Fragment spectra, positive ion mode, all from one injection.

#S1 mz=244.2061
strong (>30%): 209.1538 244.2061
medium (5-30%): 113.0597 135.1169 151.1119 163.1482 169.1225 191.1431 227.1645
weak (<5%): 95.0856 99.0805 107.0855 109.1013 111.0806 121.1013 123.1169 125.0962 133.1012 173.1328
Fragments with one fitting formula: 163.1482 C12H19+, 135.1169 C10H15+, 133.1012 C10H13+, 123.1169 C9H15+, 107.0855 C8H11+. Eluted at 7.8 min.

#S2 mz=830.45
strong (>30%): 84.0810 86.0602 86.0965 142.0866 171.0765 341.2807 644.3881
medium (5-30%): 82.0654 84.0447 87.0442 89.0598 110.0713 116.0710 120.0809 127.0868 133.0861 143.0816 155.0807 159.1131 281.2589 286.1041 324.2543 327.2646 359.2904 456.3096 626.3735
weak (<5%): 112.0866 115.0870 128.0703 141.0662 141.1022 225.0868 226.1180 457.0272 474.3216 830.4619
Fragments with one fitting formula: 171.0765 C7H11N2O3+, 159.1131 C7H15N2O2+, 143.0816 C6H11N2O2+, 142.0866 C7H12NO2+, 133.0861 C6H13O3+, 127.0868 C6H11N2O+, 120.0809 C8H10N+, 116.0710 C5H10NO2+, 110.0713 C5H8N3+, 89.0598 C4H9O2+, 87.0442 C4H7O2+, 86.0965 C5H12N+, 86.0602 C4H8NO+, 84.0810 C5H10N+, 84.0447 C4H6NO+, 82.0654 C5H8N+. Eluted at 7.9 min.

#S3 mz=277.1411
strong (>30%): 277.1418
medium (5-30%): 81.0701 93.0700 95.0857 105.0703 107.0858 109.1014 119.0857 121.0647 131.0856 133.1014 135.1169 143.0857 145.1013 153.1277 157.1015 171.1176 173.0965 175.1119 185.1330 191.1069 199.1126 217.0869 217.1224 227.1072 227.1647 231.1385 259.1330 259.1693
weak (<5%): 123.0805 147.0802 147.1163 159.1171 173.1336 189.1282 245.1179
Fragments with one fitting formula: 153.1277 C10H17O+, 135.1169 C10H15+, 133.1014 C10H13+, 123.0805 C8H11O+, 121.0647 C8H9O+, 119.0857 C9H11+, 109.1014 C8H13+, 107.0858 C8H11+, 105.0703 C8H9+, 95.0857 C7H11+, 93.0700 C7H9+, 81.0701 C6H9+. Eluted at 7.7 min.

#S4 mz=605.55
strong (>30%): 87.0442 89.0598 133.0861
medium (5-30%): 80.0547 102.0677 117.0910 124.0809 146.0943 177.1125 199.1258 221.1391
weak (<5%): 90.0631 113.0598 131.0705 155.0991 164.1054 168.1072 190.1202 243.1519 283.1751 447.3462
Fragments with one fitting formula: 133.0861 C6H13O3+, 117.0910 C6H13O2+, 89.0598 C4H9O2+, 87.0442 C4H7O2+. Eluted at 7.5 min.

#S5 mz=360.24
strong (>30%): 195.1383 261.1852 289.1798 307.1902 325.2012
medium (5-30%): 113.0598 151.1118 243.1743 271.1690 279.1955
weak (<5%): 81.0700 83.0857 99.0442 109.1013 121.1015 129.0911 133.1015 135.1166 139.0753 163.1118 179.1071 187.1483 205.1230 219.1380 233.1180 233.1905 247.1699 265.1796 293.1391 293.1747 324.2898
Fragments with one fitting formula: 151.1118 C10H15O+, 113.0598 C6H9O2+. Eluted at 7.5 min.

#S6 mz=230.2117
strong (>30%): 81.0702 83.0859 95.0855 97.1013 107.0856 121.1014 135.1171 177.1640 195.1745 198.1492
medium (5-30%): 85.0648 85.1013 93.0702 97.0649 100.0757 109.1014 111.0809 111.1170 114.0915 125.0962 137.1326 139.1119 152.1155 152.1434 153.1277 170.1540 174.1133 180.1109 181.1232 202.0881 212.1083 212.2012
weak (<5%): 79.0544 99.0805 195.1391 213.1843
Fragments with one fitting formula: 170.1540 C10H20NO+, 114.0915 C6H12NO+, 111.1170 C8H15+, 100.0757 C5H10NO+, 97.1013 C7H13+, 85.1013 C6H13+, 85.0648 C5H9O+, 83.0859 C6H11+. Eluted at 7.6 min.

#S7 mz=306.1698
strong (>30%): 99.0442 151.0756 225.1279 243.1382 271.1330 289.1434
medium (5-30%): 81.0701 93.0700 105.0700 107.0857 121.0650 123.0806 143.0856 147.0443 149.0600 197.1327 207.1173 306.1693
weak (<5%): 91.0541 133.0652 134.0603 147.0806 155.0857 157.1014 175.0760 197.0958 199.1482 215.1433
Fragments with one fitting formula: 151.0756 C9H11O2+, 143.0856 C11H11+, 123.0806 C8H11O+, 121.0650 C8H9O+, 107.0857 C8H11+, 105.0700 C8H9+, 99.0442 C5H7O2+, 93.0700 C7H9+, 81.0701 C6H9+. Eluted at 7.8 min.

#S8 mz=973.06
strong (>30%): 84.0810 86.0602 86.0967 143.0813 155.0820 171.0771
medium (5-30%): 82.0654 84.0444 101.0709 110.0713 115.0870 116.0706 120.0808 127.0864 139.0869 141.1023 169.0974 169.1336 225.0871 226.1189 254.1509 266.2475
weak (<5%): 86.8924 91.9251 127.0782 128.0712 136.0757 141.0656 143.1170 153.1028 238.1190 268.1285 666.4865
Fragments with one fitting formula: 171.0771 C7H11N2O3+, 169.1336 C9H17N2O+, 169.0974 C8H13N2O2+, 155.0820 C7H11N2O2+, 143.0813 C6H11N2O2+, 141.1023 C7H13N2O+, 139.0869 C7H11N2O+, 127.0864 C6H11N2O+, 120.0808 C8H10N+, 116.0706 C5H10NO2+, 115.0870 C5H11N2O+, 110.0713 C5H8N3+, 101.0709 C4H9N2O+, 86.0967 C5H12N+, 86.0602 C4H8NO+, 84.0810 C5H10N+, 84.0444 C4H6NO+, 82.0654 C5H8N+. Eluted at 7.8 min.

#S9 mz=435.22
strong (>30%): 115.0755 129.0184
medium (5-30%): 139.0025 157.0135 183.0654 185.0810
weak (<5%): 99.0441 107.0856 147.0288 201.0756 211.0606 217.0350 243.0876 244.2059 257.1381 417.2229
Fragments with one fitting formula: 157.0135 C6H5O5+, 129.0184 C5H5O4+, 115.0755 C6H11O2+. Eluted at 7.8 min.

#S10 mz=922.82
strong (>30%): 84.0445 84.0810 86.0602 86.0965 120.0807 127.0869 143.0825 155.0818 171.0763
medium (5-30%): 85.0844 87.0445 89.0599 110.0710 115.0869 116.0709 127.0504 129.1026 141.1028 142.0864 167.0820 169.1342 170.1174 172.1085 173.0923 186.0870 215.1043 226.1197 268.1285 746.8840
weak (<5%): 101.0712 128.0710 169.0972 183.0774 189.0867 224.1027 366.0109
Fragments with one fitting formula: 173.0923 C7H13N2O3+, 172.1085 C7H14N3O2+, 171.0763 C7H11N2O3+, 170.1174 C9H16NO2+, 169.1342 C9H17N2O+, 167.0820 C8H11N2O2+, 155.0818 C7H11N2O2+, 142.0864 C7H12NO2+, 141.1028 C7H13N2O+, 129.1026 C6H13N2O+, 127.0869 C6H11N2O+, 127.0504 C5H7N2O2+, 120.0807 C8H10N+, 116.0709 C5H10NO2+, 115.0869 C5H11N2O+, 110.0710 C5H8N3+, 89.0599 C4H9O2+, 87.0445 C4H7O2+, 86.0965 C5H12N+, 86.0602 C4H8NO+, 84.0810 C5H10N+, 84.0445 C4H6NO+. Eluted at 7.6 min.

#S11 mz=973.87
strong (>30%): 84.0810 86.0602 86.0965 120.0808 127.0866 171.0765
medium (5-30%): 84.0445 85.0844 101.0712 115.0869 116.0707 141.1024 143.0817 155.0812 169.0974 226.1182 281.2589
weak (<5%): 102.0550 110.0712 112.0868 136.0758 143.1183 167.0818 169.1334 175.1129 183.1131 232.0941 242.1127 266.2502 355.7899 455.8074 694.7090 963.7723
Fragments with one fitting formula: 171.0765 C7H11N2O3+, 169.0974 C8H13N2O2+, 143.0817 C6H11N2O2+, 141.1024 C7H13N2O+, 127.0866 C6H11N2O+, 120.0808 C8H10N+, 116.0707 C5H10NO2+, 115.0869 C5H11N2O+, 101.0712 C4H9N2O+, 86.0965 C5H12N+, 86.0602 C4H8NO+, 84.0810 C5H10N+, 84.0445 C4H6NO+. Eluted at 7.8 min.

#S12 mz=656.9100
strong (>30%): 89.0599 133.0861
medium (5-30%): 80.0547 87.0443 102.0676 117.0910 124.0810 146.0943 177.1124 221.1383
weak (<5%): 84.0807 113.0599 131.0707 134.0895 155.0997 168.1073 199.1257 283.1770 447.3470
Fragments with one fitting formula: 133.0861 C6H13O3+, 117.0910 C6H13O2+, 89.0599 C4H9O2+, 87.0443 C4H7O2+. Eluted at 7.5 min.

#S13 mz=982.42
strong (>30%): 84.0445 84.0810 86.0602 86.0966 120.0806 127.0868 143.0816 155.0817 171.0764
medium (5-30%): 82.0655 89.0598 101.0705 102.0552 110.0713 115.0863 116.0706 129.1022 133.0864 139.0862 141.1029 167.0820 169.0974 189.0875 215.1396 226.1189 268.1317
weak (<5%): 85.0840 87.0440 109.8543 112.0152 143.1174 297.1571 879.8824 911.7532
Fragments with one fitting formula: 171.0764 C7H11N2O3+, 169.0974 C8H13N2O2+, 167.0820 C8H11N2O2+, 155.0817 C7H11N2O2+, 143.0816 C6H11N2O2+, 141.1029 C7H13N2O+, 133.0864 C6H13O3+, 129.1022 C6H13N2O+, 127.0868 C6H11N2O+, 120.0806 C8H10N+, 116.0706 C5H10NO2+, 115.0863 C5H11N2O+, 110.0713 C5H8N3+, 102.0552 C4H8NO2+, 89.0598 C4H9O2+, 86.0966 C5H12N+, 86.0602 C4H8NO+, 84.0810 C5H10N+, 84.0445 C4H6NO+, 82.0655 C5H8N+. Eluted at 7.8 min.

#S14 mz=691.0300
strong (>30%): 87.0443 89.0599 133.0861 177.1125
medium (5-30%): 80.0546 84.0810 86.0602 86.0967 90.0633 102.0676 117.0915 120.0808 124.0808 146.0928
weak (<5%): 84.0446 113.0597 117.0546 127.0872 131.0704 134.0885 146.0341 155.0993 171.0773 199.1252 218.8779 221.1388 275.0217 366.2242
Fragments with one fitting formula: 146.0928 C5H12N3O2+, 133.0861 C6H13O3+, 120.0808 C8H10N+, 117.0915 C6H13O2+, 89.0599 C4H9O2+, 87.0443 C4H7O2+, 86.0967 C5H12N+, 86.0602 C4H8NO+, 84.0810 C5H10N+. Eluted at 7.4 min.

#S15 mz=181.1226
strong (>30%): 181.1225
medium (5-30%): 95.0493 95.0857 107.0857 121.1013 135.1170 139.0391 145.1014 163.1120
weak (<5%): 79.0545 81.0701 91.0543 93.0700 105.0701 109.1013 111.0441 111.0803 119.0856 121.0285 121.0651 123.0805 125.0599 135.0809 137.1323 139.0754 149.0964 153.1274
Fragments with one fitting formula: 163.1120 C11H15O+, 153.1274 C10H17O+, 149.0964 C10H13O+, 135.1170 C10H15+, 125.0599 C7H9O2+, 123.0805 C8H11O+, 121.1013 C9H13+, 121.0651 C8H9O+, 119.0856 C9H11+, 109.1013 C8H13+, 107.0857 C8H11+, 95.0857 C7H11+, 95.0493 C6H7O+, 93.0700 C7H9+, 81.0701 C6H9+, 79.0545 C6H7+. Eluted at 7.8 min.

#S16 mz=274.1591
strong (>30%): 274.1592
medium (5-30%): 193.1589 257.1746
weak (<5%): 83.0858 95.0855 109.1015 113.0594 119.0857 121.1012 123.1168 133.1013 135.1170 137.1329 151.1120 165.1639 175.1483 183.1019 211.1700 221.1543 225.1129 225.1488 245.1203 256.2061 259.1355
Fragments with one fitting formula: 151.1120 C10H15O+, 137.1329 C10H17+, 135.1170 C10H15+, 123.1168 C9H15+, 121.1012 C9H13+, 113.0594 C6H9O2+, 109.1015 C8H13+, 95.0855 C7H11+, 83.0858 C6H11+. Eluted at 8.0 min.

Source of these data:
Source given for the study: environmental samples
Mass spectrometer: Q Exactive
Run details: extract: solid-phase extraction (PPL); material: reef seawater dissolved organic matter (PPL extract); setting: coral reef, Moorea
Data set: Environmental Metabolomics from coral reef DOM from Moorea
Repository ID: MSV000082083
